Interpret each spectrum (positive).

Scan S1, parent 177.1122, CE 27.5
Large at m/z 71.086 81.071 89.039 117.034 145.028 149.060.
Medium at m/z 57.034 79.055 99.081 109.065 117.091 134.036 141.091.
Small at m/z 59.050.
C8H17O4+; most likely C8H16O4 as [M+H]+. No structure assigned. Confidence 0.80.
Peaks: 57.034 C3H5O+; 59.050 C3H7O+; 71.086 C5H11+; 79.055 C6H7+; 81.071 C6H9+; 89.039 C7H5+; 99.081 C6H11O+; 109.065 C7H9O+; 117.091 C6H13O2+; 141.091 C8H13O2+

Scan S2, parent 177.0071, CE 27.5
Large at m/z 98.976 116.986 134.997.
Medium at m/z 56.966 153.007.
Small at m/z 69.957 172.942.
Probably not a sample metabolite as such: calcium adduct ion, CaC4H9O5+. Confidence 0.76.

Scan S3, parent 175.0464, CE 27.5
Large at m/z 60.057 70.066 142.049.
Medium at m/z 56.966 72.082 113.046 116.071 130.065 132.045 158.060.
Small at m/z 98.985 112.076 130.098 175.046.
Small ions: 130.065 C9H8N+. Formula: undetermined. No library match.

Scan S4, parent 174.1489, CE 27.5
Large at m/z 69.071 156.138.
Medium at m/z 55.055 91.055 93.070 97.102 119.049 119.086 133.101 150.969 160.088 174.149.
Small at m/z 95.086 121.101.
C9H20NO2+; most likely C9H19NO2 as [M+H]+. No structure assigned. Confidence 0.82.
Peaks: 55.055 C4H7+; 69.071 C5H9+; 91.055 C7H7+; 93.070 C7H9+; 95.086 C7H11+; 97.102 C7H13+; 121.101 C9H13+; 156.138 C9H18NO+; 174.149 precursor
Possible structures for C9H19NO2 [M+H]+ (probability): 9-aminononanoic acid, NCCCCCCCCC(=O)O (38%); 3-hydroxynonanamide, CCCCCCC(O)CC(N)=O (12%); other (50%)

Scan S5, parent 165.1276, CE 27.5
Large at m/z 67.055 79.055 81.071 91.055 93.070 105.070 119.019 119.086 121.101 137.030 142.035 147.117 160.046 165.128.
Composition C11H17O+; not identified further. Confidence 1.00.
Peaks: 67.055 C5H7+; 79.055 C6H7+; 81.071 C6H9+; 91.055 C7H7+; 93.070 C7H9+; 105.070 C8H9+; 119.086 C9H11+; 121.101 C9H13+; 147.117 C11H15+; 165.128 precursor
Possible structures for C11H16O [M+H]+ (probability): undeca-2,5,8-trienal, CCC=CCC=CCC=CC=O (17%); other (83%)

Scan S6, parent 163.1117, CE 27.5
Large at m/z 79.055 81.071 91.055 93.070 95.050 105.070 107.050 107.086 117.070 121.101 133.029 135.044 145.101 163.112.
Composition C11H15O+; not identified further. Confidence 1.00.
Peaks: 79.055 C6H7+; 81.071 C6H9+; 91.055 C7H7+; 93.070 C7H9+; 95.050 C6H7O+; 105.070 C8H9+; 107.050 C7H7O+; 107.086 C8H11+; 117.070 C9H9+; 121.101 C9H13+; 145.101 C11H13+; 163.112 precursor

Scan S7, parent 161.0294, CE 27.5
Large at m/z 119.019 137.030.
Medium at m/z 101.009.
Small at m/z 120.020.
Probably not a sample metabolite as such: magnesium adduct ion, MgC4H9O5+. Confidence 0.83.

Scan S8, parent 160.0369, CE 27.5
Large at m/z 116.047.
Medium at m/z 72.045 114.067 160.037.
Best ion formula, uncertain: C7H7NNaO2+. Confidence 0.51.
Peaks: 72.045 C3H6NO+; 116.047 C6H7NNa+; 160.037 precursor
Possible structures for C7H7NO2 [M+Na]+ (probability): 3-Methylpicolinic acid, Cc1cccnc1C(=O)O (20%); 6-methylpyridine-2-carboxylic acid, Cc1cccc(C(=O)O)n1 (6%); Methyl nicotinate, COC(=O)c1cccnc1 (5%); other (69%)

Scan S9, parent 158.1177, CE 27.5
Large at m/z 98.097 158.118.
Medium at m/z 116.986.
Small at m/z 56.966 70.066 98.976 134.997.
C8H16NO2+; most likely C8H15NO2 as [M+H]+. No structure assigned. Confidence 0.89.
Peaks: 70.066 C4H8N+; 98.097 C6H12N+; 158.118 precursor
Possible structures for C8H15NO2 [M+H]+ (probability): (1-methylpiperidin-4-yl) acetate, CC(=O)OC1CCN(C)CC1 (14%); (1-methylpiperidin-3-yl) acetate, CC(=O)OC1CCCN(C)C1 (3%); other (83%)

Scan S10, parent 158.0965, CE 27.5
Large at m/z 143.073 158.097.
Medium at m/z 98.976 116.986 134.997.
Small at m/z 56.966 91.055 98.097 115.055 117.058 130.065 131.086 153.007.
C11H12N+; most likely C11H11N as [M+H]+. No structure assigned. Confidence 0.84.
Peaks: 91.055 C7H7+; 115.055 C9H7+; 130.065 C9H8N+; 131.086 C10H11+; 143.073 C10H9N+•; 158.097 precursor

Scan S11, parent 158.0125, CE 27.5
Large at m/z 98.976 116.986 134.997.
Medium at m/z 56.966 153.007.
Probably not a sample metabolite as such: calcium adduct ion, CaC4H8NO3+. Confidence 0.91.

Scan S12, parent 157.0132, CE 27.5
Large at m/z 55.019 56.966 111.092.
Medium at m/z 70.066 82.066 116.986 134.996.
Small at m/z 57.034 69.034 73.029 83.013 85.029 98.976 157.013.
Small ions: 85.029 C4H5O2+. Formula: undetermined. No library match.

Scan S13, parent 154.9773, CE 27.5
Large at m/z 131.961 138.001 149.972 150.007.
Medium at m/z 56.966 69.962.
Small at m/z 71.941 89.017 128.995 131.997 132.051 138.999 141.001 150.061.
Reads as inorganic or metal-containing ion. Confidence 0.80.

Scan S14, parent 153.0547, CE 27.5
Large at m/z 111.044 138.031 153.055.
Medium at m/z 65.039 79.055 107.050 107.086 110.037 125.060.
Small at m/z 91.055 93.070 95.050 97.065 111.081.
Mass differences fit CO to 125.060, C2H2O to 111.044, CH2O2 to 107.050, C2H2O3 to 79.055. Small ions: 125.060 C7H9O2+, 111.044 C6H7O2+, 107.050 C7H7O+, 97.065 C6H9O+, 95.050 C6H7O+, 93.070 C7H9+, 91.055 C7H7+. Formula: undetermined. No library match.

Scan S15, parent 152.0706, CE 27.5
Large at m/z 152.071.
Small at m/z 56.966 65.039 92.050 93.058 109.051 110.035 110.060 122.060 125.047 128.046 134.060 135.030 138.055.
C8H10NO2+; most likely C8H9NO2 as [M+H]+. No structure assigned. Confidence 0.74.
Peaks: 65.039 C5H5+; 92.050 C6H6N+; 93.058 C6H7N+•; 110.060 C6H8NO+; 122.060 C7H8NO+; 125.047 C6H7NO2+•; 134.060 C8H8NO+; 138.055 C7H8NO2+; 152.071 precursor
Possible structures for C8H9NO2 [M+H]+ (probability): Acetaminophen, CC(=O)Nc1ccc(O)cc1 (16%); other (84%)

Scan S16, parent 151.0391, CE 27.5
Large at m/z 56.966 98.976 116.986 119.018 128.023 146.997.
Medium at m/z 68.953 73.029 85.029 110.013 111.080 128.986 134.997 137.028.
Best ion formula, uncertain: C8H7O3+. This spectrum alone may not be enough to confirm it. Much of the strong signal is not assigned to this ion.

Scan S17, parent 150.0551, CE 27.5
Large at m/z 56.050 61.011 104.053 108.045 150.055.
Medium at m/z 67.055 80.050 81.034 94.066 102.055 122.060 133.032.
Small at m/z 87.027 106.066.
Composition C8H8NO2+; not identified further.

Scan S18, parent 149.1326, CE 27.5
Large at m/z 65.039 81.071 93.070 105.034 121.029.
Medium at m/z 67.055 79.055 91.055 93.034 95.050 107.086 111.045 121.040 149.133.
Composition C11H17+; not identified further. Confidence 1.00.
Peaks: 65.039 C5H5+; 67.055 C5H7+; 79.055 C6H7+; 81.071 C6H9+; 91.055 C7H7+; 93.070 C7H9+; 107.086 C8H11+; 149.133 precursor

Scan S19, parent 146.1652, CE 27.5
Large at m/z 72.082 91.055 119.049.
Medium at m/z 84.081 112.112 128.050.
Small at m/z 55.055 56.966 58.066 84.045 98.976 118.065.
Likely spermidine, NCCCCNCCCN (C7H19N3, [M+H]+).

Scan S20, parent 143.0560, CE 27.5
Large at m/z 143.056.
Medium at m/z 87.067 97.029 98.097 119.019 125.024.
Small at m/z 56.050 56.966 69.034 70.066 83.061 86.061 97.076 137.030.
Formula: undetermined. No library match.

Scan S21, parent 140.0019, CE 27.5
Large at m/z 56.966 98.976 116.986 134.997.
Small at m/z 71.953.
Reads as inorganic or metal-containing ion. Confidence 0.80.

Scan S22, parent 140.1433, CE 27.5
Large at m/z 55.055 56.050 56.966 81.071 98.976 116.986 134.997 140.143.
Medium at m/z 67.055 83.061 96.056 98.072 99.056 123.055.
Best ion formula, uncertain: C9H18N+. Much of the strong signal is not assigned to this ion.

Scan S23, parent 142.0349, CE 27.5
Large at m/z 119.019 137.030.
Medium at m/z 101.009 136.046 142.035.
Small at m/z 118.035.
Probably not a sample metabolite as such: magnesium adduct ion, MgC4H8NO3+. Confidence 0.95.

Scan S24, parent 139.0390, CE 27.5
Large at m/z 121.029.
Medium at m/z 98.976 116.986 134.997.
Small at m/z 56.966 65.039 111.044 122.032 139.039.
C7H7O3+; most likely C7H6O3 as [M+H]+. No structure assigned. Confidence 0.79.
Peaks: 65.039 C5H5+; 111.044 C6H7O2+; 121.029 C7H5O2+; 139.039 precursor

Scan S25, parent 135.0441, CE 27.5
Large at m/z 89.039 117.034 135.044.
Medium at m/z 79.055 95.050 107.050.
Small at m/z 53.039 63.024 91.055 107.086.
C8H7O2+; most likely C8H6O2 as [M+H]+. No structure assigned. Confidence 0.79.
Peaks: 53.039 C4H5+; 63.024 C5H3+; 79.055 C6H7+; 89.039 C7H5+; 91.055 C7H7+; 107.050 C7H7O+; 117.034 C8H5O+; 135.044 precursor
Possible structures for C8H6O2 [M+H]+ (probability): Phthalide, O=C1OCc2ccccc21 (5%); cycloocta-2,5,7-triene-1,4-dione, O=c1ccccc(=O)cc1 (5%); 4H-1-benzofuran-2-one, O=C1C=C2CC=CC=C2O1 (4%); Phthalaldehyde, O=Cc1ccccc1C=O (3%); other (83%)

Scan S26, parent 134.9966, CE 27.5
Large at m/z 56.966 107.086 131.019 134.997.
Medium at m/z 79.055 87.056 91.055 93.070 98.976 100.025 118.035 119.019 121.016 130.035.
Mass differences fit 2 H2O to 98.976. Formula: undetermined. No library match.

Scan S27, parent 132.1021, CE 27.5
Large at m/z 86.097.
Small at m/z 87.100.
[M+H]+ of C6H13NO2; a weak lead is Leucine, CC(C)CC(N)C(=O)O or something close to it. Likely class: Carboxylic acids and derivatives. Confidence 0.56.
Peaks: 86.097 C5H12N+
Possible structures for C6H13NO2 [M+H]+ (probability): Leucine, CC(C)CC(N)C(=O)O (56%); Isoleucine, CCC(C)C(N)C(=O)O (8%); other (36%)

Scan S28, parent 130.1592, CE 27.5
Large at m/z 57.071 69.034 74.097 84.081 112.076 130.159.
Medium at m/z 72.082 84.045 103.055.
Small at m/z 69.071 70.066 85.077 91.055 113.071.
Composition C8H20N+; not identified further.

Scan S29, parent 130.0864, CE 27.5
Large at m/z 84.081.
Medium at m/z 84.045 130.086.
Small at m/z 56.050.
Tentatively Pipecolic acid, O=C(O)C1CCCCN1 (C6H11NO2, [M+H]+). Confidence 0.70.
Peaks: 56.050 C3H6N+; 84.045 C4H6NO+; 84.081 C5H10N+; 130.086 precursor
Possible structures for C6H11NO2 [M+H]+ (probability): Pipecolic acid, O=C(O)C1CCCCN1 (70%); other (30%)

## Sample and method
Study organism: Wisteria sinensis
MS platform: Q Exactive
Title: Reference metabolome of Wisteria sinensis, several tissues, redundant spectra removed
